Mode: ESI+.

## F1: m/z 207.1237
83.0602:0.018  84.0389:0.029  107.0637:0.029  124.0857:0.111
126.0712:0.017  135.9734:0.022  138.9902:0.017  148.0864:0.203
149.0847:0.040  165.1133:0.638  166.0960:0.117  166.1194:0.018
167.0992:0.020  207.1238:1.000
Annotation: Ion C10H15N4O+, likely [M+H]+ of C10H14N4O; structure open. A better scan would help confirm this. Confidence 0.89. RT = 9.2 min.
Peak formulas, by exact mass: 124.0857 C6H10N3+ (loss of C4H5NO); 148.0864 C8H10N3+ (loss of C2H5NO); 165.1133 C8H13N4+ (loss of C2H2O); 207.1238 C10H15N4O+ (precursor)

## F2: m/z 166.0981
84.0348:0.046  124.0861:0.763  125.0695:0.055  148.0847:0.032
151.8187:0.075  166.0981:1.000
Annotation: Best ion formula, uncertain: C8H12N3O+. A better scan would help confirm this. Confidence 0.52. RT = 9.2 min.
Peak formulas, by exact mass: 124.0861 C6H10N3+ (loss of C2H2O); 166.0981 C8H12N3O+ (precursor)
Candidates for C8H11N3O [M+H]+, with the chance of each: CC(=O)Nc1cnc(C)nc1C (in silico) 3%; N-(2,5-dimethylpyrimidin-4-yl)acetamide, CC(=O)Nc1nc(C)ncc1C (in silico) 3%; N-(4,6-dimethylpyrimidin-2-yl)acetamide, CC(=O)Nc1nc(C)cc(C)n1 3%; 1-(4,6-dimethyl-1,3,5-triazin-2-yl)propan-2-one, CC(=O)Cc1nc(C)nc(C)n1 3%; other 88%

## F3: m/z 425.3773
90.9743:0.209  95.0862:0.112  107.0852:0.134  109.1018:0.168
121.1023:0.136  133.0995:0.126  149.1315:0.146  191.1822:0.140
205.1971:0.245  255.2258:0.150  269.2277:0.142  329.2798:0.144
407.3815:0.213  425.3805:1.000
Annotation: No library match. No formula scored well. By mass alone: 149.1315 C11H17+, 109.1018 C8H13+, 107.0852 C8H11+, 95.0862 C7H11+. RT = 9.3 min

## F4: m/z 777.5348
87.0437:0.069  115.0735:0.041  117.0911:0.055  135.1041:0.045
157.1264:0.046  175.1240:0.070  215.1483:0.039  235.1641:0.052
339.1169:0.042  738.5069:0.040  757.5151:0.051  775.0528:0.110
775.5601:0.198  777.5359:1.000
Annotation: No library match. No formula scored well. By mass alone: 117.0911 C6H13O2+, 87.0437 C4H7O2+. RT = 9.3 min

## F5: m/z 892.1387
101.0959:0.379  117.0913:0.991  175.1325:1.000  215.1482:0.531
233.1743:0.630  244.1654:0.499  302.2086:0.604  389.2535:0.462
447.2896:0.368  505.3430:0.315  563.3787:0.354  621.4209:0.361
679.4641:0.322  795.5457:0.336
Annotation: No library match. No formula scored well. By mass alone: 117.0913 C6H13O2+. RT = 9.3 min

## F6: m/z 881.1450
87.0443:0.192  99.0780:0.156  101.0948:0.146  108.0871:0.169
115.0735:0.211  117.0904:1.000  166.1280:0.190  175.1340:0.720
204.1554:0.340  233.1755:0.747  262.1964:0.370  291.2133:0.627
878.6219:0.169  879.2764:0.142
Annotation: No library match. No formula scored well. By mass alone: 87.0443 C4H7O2+. RT = 9.3 min

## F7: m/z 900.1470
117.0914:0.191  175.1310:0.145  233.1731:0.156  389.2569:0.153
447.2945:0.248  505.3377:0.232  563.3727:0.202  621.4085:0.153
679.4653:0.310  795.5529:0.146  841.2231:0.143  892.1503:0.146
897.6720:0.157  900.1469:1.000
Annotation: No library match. No formula scored well. By mass alone: 117.0914 C6H13O2+. RT = 9.3 min

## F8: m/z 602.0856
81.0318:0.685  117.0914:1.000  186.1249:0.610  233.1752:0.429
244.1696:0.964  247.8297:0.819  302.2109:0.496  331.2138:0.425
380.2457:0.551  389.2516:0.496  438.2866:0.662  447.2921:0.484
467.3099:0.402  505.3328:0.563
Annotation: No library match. No formula scored well. By mass alone: 117.0914 C6H13O2+. RT = 9.3 min

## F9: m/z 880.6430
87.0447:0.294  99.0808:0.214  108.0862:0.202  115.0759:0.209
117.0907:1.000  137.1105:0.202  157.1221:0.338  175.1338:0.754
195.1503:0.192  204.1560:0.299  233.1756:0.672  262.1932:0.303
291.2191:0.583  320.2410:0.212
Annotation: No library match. No formula scored well. By mass alone: 115.0759 C6H11O2+, 99.0808 C6H11O+, 87.0447 C4H7O2+. RT = 9.3 min

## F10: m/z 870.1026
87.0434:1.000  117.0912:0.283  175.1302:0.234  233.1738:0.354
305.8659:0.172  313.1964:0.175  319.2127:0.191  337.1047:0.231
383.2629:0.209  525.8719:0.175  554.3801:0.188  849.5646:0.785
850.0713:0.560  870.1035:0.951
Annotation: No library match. No formula scored well. By mass alone: 117.0912 C6H13O2+, 87.0434 C4H7O2+. RT = 9.4 min

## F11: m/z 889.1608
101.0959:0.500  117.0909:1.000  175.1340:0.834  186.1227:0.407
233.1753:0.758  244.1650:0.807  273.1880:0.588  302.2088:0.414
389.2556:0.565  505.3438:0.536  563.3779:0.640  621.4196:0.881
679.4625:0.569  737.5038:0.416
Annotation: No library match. No formula scored well. By mass alone: 117.0909 C6H13O2+. RT = 9.4 min

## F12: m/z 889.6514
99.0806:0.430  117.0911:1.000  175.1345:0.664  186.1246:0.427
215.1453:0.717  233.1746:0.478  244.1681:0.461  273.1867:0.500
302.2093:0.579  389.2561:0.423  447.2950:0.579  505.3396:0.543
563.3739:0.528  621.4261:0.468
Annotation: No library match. No formula scored well. By mass alone: 117.0911 C6H13O2+, 99.0806 C6H11O+. RT = 9.4 min

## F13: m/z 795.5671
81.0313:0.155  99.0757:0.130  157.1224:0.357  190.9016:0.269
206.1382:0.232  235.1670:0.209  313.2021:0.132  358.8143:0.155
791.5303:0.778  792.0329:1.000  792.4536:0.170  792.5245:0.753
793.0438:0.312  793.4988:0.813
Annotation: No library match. No formula scored well. By mass alone: 157.1224 C9H17O2+. RT = 9.4 min

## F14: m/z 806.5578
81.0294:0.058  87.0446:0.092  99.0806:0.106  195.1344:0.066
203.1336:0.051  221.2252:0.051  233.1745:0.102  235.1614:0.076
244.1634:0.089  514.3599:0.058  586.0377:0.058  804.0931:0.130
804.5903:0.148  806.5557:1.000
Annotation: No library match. No formula scored well. By mass alone: 99.0806 C6H11O+, 87.0446 C4H7O2+. RT = 9.4 min

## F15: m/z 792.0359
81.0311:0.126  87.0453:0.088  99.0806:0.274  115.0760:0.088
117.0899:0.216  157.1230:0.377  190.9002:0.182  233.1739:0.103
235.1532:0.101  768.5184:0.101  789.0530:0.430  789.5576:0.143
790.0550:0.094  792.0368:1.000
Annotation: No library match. No formula scored well. By mass alone: 115.0760 C6H11O2+, 99.0806 C6H11O+. RT = 9.4 min

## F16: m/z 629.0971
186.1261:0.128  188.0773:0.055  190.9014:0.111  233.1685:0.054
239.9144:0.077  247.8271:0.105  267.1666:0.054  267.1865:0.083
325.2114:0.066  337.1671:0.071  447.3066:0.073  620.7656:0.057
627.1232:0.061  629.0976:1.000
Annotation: Reads as inorganic or metal-containing ion. A better scan would help confirm this. Confidence 0.57. RT = 9.4 min

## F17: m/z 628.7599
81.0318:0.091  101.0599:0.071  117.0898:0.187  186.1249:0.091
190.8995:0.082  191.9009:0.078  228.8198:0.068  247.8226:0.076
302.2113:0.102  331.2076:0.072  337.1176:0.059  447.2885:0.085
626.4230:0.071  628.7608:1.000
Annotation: Reads as inorganic or metal-containing ion. A better scan would help confirm this. Confidence 0.67. RT = 9.5 min

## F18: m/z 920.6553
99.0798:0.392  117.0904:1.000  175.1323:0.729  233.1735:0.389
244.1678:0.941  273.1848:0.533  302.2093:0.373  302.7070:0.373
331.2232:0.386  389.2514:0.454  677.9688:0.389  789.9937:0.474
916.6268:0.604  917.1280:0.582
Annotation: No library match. No formula scored well. RT = 9.5 min

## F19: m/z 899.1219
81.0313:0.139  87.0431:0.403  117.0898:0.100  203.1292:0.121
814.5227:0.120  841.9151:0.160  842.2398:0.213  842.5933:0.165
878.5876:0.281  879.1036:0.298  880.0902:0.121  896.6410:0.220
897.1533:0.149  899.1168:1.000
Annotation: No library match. No formula scored well. By mass alone: 87.0431 C4H7O2+. RT = 9.5 min

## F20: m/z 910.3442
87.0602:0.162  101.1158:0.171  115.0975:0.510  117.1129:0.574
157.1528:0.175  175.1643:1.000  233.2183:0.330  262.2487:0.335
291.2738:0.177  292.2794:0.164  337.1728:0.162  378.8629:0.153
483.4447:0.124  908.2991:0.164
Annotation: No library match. No formula scored well. By mass alone: 117.1129 C4H13N4+, 115.0975 C4H11N4+. RT = 9.6 min

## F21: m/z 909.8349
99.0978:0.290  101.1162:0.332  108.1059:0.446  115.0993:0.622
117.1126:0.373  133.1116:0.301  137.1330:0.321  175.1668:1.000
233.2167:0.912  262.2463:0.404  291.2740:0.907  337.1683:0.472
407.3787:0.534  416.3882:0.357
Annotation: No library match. No formula scored well. By mass alone: 137.1330 C10H17+, 117.1126 C4H13N4+. RT = 9.6 min

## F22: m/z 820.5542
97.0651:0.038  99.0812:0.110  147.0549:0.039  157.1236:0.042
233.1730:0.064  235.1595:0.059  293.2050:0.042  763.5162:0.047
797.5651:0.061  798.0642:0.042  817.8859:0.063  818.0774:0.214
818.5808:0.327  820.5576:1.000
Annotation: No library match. No formula scored well. By mass alone: 97.0651 C6H9O+. RT = 9.6 min

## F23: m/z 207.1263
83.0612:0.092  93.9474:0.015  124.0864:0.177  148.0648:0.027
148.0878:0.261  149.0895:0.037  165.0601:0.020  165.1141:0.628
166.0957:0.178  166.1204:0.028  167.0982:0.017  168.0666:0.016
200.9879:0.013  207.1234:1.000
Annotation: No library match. No formula scored well. By mass alone: 83.0612 C4H7N2+. RT = 9.6 min

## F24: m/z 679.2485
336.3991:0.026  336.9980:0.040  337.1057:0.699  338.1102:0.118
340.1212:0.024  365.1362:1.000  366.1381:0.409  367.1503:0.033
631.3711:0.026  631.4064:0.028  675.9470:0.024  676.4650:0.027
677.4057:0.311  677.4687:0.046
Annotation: Best ion formula, uncertain: C35H35N8O5S+. A better scan would help confirm this. Confidence 0.71. RT = 9.6 min.
Candidates for C35H34N8O5S [M+H]+, with the chance of each: [C-]#[N+]C(=Cc1cc2c(s1)-c1ccc(N(C)CCOC(=O)NCc3ccc(COc4nc(N)nc5nc[nH]c45)cc3)cc1C2(C)C)C(=O)OC 13%; COC(=O)C(C#N)=Cc1cc2c(s1)-c1ccc(N(C)CCOC(=O)NCc3ccc(COc4nc(N)nc5nc[nH]c45)cc3)cc1C2(C)C 7%; other 80%

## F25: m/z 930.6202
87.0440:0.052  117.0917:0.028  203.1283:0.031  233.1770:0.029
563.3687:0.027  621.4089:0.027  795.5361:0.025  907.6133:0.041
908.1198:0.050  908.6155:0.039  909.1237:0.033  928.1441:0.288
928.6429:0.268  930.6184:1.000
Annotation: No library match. No formula scored well. By mass alone: 117.0917 C6H13O2+, 87.0440 C4H7O2+. RT = 9.7 min

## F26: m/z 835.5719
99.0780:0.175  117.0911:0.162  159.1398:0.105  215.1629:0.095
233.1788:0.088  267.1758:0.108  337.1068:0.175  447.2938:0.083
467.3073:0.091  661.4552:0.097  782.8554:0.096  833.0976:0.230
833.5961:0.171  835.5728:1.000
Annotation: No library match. No formula scored well. By mass alone: 117.0911 C6H13O2+. RT = 9.7 min

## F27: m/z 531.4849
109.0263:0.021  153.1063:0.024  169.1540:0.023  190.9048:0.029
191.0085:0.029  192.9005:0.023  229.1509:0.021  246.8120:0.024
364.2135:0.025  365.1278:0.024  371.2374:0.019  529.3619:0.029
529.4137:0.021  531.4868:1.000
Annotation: The ion is C32H64N2NaO2+. This ion alone may not settle the call. RT = 9.7 min

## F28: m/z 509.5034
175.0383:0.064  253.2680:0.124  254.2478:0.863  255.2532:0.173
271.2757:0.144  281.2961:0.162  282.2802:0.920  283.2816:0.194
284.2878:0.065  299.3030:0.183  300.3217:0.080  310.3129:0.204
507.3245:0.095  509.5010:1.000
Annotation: [M+H]+ of C32H64N2O2; a weak lead is N-[2-(tetradecanoylamino)ethyl]hexadecanamide, CCCCCCCCCCCCCCCC(=O)NCCNC(=O)CCCCCCCCCCCCC or something close to it. A better scan would help confirm this. Confidence 0.60. RT = 9.7 min.
Peak formulas, by exact mass: 254.2478 C16H32NO+; 281.2961 C18H37N2+; 282.2802 C18H36NO+; 509.5010 C32H65N2O2+ (precursor)
Candidates for C32H64N2O2 [M+H]+, with the chance of each: N-[2-(tetradecanoylamino)ethyl]hexadecanamide, CCCCCCCCCCCCCCCC(=O)NCCNC(=O)CCCCCCCCCCCCC 60%; other 40%

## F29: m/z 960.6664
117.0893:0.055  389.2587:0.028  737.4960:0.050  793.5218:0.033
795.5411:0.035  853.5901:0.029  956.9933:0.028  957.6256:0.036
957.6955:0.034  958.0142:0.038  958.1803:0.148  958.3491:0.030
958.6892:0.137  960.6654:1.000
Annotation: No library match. No formula scored well. RT = 9.7 min

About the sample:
Source: Homo sapiens
Instrument: maXis
Preparation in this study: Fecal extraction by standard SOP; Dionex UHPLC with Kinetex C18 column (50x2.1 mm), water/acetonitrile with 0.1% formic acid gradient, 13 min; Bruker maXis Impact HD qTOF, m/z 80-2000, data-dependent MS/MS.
Material: feces
Dataset: Danone fermentation study
Keywords: fecal, fermentation, fermented foods
